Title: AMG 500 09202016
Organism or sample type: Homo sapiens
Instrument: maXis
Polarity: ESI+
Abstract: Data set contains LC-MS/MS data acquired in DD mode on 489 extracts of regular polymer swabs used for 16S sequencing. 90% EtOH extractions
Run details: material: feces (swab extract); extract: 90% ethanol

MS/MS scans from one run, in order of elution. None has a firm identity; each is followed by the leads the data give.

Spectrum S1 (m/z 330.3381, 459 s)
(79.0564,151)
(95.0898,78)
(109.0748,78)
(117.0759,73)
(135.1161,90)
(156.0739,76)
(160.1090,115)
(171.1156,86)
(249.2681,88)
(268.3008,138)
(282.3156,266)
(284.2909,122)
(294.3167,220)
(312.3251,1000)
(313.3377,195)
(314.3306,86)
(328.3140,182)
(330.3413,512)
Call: Neutral losses: 2 H2O to 294.3167. No confident formula. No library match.

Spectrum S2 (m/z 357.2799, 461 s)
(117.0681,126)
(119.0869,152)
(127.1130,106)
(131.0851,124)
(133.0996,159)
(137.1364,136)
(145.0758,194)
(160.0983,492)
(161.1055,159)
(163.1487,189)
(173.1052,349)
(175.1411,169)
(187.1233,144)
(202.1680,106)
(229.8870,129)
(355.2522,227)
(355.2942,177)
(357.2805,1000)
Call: By mass alone: 163.1487 C12H19+, 127.1130 C8H15O+, 119.0869 C9H11+. No confident formula. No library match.

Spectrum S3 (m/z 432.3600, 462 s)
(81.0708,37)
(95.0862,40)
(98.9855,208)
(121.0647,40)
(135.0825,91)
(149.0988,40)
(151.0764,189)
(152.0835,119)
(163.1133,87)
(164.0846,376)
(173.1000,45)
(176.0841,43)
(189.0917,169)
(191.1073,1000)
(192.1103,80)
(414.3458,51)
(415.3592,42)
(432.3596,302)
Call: Candidate ion formulas, none certain: C26H46N3O2+, score 0.84; C24H51NO3P+, score 0.14. The first would be C26H45N3O2 as [M+H]+. Under C26H46N3O2+: peaks explained: 191.1073 C12H15O2+, 189.0917 C12H13O2+, 163.1133 C11H15O+, 152.0835 C7H10N3O+, 151.0764 C9H11O2+, 121.0647 C8H9O+. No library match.

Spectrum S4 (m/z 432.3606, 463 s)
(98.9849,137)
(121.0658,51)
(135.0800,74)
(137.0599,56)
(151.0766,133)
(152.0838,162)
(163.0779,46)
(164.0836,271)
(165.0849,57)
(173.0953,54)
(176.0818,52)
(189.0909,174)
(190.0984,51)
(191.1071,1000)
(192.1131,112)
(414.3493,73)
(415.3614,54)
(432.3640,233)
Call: By mass alone: 121.0658 C8H9O+. Candidate ion formulas, none certain: C24H51NO3P+, score 0.26; C26H46N3O2+, score 0.14. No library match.

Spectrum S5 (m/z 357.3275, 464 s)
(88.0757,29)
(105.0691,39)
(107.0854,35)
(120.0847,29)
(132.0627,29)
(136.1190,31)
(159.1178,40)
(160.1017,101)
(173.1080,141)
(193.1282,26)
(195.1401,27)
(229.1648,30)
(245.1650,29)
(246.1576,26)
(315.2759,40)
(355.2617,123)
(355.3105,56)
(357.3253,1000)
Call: By mass alone: 173.1080 C11H13N2+, 159.1178 C12H15+, 107.0854 C8H11+, 88.0757 C4H10NO+. No confident formula. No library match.

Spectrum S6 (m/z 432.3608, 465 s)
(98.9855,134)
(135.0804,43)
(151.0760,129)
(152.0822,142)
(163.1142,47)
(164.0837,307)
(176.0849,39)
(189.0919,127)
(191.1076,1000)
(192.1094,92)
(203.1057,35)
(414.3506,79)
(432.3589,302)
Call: By mass alone: 152.0822 C7H10N3O+. Candidate ion formulas, none certain: C24H51NO3P+, score 0.20. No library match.

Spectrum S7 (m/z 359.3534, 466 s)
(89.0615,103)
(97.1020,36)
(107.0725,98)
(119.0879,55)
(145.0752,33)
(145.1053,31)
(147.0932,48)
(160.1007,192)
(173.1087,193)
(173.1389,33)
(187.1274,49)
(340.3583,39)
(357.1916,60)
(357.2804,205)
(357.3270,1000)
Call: Composition C22H47O3+; not identified further. A better scan would help confirm this. Much of the strong signal is not assigned to this ion.

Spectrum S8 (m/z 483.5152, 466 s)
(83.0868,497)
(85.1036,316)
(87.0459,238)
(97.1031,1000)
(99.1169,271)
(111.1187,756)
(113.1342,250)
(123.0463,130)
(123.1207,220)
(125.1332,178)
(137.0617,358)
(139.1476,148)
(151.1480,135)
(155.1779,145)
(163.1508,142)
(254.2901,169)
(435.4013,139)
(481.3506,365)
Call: By mass alone: 125.1332 C9H17+, 99.1169 C7H15+, 83.0868 C6H11+. No confident formula. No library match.

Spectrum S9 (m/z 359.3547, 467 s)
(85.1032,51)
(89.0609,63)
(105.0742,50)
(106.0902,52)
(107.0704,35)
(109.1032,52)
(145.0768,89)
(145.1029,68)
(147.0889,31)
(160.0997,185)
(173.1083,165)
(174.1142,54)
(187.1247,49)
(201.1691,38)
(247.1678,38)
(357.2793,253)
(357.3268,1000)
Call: Ion formula probably C22H47O3+. A better scan would help confirm this. Much of the strong signal is not assigned to this ion.

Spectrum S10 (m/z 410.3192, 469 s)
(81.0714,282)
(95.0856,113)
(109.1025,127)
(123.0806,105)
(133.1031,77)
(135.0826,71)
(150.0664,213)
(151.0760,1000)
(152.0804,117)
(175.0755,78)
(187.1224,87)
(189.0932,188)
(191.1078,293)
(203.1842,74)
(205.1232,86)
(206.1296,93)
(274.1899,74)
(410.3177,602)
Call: By mass alone: 109.1025 C8H13+, 95.0856 C7H11+. No confident formula. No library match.

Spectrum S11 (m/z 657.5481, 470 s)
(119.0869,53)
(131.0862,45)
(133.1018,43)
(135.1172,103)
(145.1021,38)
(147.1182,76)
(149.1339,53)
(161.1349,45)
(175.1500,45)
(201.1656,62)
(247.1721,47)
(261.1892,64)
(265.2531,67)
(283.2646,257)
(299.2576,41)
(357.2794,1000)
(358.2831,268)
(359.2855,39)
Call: C42H73O5+; most likely C42H72O5 as [M+H]+. No structure assigned. Likely class: Steroids and steroid derivatives. (p = 0.81).
Peak formulas, by exact mass: 119.0869: C9H11+; 131.0862: C10H11+; 133.1018: C10H13+; 135.1172: C10H15+; 147.1182: C11H15+; 149.1339: C11H17+; 175.1500: C13H19+; 201.1656: C15H21+; 265.2531: C18H33O+; 283.2646: C18H35O2+; 357.2794: C24H37O2+
Possible structures for C42H72O5 [M+H]+ (probability): 0.30 CCCCCCCCC=CCCCCCCCC(=O)OC1CCC2(C)C(CCC3C2CC(O)C2(C)C(C(C)CCC(=O)O)CCC32)C1; 0.07 CCCCCCCCC=CCCCCCCCC(=O)OC1CCC2(C)C(C1)CC(O)C1C2CCC2(C)C(C(C)CCC(=O)O)CCC12 (in silico); 0.63 not listed

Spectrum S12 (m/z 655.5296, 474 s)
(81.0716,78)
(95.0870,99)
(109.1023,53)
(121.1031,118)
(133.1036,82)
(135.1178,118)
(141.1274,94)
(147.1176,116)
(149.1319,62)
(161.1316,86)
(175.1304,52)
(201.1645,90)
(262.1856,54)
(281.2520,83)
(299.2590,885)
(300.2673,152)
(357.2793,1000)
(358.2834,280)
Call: [M+H]+ of C42H70O5; probably CCCCCC=CCC=CCCCCCCCC(=O)OC1CCC2(C)C(CCC3C2CC(O)C2(C)C(C(C)CCC(=O)O)CCC32)C1 or a near isomer. (p = 0.71).
Peak formulas, by exact mass: 95.0870: C7H11+; 109.1023: C8H13+; 135.1178: C10H15+; 141.1274: C9H17O+; 147.1176: C11H15+; 201.1645: C15H21+; 299.2590: C18H35O3+; 357.2793: C24H37O2+
Possible structures for C42H70O5 [M+H]+ (probability): 0.43 CCCCCC=CCC=CCCCCCCCC(=O)OC1CCC2(C)C(CCC3C2CC(O)C2(C)C(C(C)CCC(=O)O)CCC32)C1; 0.07 CCCCCC=CCC=CCCCCCCCC(=O)OC1CCC2(C)C(C1)CC(O)C1C2CCC2(C)C(C(C)CCC(=O)O)CCC12 (in silico); 0.50 not listed

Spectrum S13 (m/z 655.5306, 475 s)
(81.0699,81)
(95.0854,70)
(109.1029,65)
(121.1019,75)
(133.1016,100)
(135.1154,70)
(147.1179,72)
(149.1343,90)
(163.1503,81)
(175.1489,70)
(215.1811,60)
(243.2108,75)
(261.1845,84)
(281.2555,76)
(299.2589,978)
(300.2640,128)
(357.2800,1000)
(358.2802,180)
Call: [M+H]+ of C42H70O5; probably CCCCCC=CCC=CCCCCCCCC(=O)OC1CCC2(C)C(CCC3C2CC(O)C2(C)C(C(C)CCC(=O)O)CCC32)C1 or a near isomer. (p = 0.72).
Peak formulas, by exact mass: 81.0699: C6H9+; 95.0854: C7H11+; 121.1019: C9H13+; 133.1016: C10H13+; 147.1179: C11H15+; 149.1343: C11H17+; 175.1489: C13H19+; 215.1811: C16H23+; 299.2589: C18H35O3+; 357.2800: C24H37O2+
Possible structures for C42H70O5 [M+H]+ (probability): 0.43 CCCCCC=CCC=CCCCCCCCC(=O)OC1CCC2(C)C(CCC3C2CC(O)C2(C)C(C(C)CCC(=O)O)CCC32)C1; 0.07 CCCCCC=CCC=CCCCCCCCC(=O)OC1CCC2(C)C(C1)CC(O)C1C2CCC2(C)C(C(C)CCC(=O)O)CCC12 (in silico); 0.50 not listed

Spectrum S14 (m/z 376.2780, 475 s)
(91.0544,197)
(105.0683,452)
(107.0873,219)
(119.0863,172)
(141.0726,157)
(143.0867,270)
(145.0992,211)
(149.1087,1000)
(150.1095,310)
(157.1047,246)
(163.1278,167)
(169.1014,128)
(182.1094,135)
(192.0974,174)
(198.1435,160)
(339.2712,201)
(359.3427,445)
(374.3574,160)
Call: By mass alone: 169.1014 C13H13+, 143.0867 C11H11+, 119.0863 C9H11+, 91.0544 C7H7+. Often a marker: 91.0544 (benzyl or tropylium); isomers are possible. No confident formula. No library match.

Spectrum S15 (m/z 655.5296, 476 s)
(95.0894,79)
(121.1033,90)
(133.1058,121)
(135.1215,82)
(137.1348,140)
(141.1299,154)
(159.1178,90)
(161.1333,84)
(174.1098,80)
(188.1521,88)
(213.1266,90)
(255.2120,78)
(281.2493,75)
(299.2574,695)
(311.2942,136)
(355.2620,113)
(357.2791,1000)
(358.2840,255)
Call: Composition C37H71N2O7+; not identified further. A better scan would help confirm this.
